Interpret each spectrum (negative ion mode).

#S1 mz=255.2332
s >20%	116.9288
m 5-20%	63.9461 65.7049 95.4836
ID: Best ion formula, uncertain: C16H31O2-. This scan alone may not settle the call. Much of the strong signal is not assigned to this ion. Eluted at 1403 s. Energy setting: 40.

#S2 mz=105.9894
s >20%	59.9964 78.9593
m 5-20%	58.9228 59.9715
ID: Likely inorganic or metal-containing ion. Eluted at 1404 s. Energy setting: 40.

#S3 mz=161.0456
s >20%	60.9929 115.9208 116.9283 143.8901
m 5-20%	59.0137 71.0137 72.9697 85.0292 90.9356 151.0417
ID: Best ion formula, uncertain: C6H9O5-. The spectrum may be mixed. Eluted at 1403 s. Energy setting: 40.

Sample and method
MS platform: Thermo Q Exactive HF-X Orbitrap
Study design: Mice were infected intraperitoneally with Escherichia coli and serum was collected 48 hours later to study changes in microbial metabolites. Infected mice are compared with uninfected controls by non-targeted metabolomics.
Preparation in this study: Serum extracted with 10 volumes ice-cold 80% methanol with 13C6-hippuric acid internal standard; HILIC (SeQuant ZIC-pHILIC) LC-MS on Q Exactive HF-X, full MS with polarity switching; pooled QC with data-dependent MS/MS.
Method: negative ion data-dependent MS/MS
Run type: pooled QC
This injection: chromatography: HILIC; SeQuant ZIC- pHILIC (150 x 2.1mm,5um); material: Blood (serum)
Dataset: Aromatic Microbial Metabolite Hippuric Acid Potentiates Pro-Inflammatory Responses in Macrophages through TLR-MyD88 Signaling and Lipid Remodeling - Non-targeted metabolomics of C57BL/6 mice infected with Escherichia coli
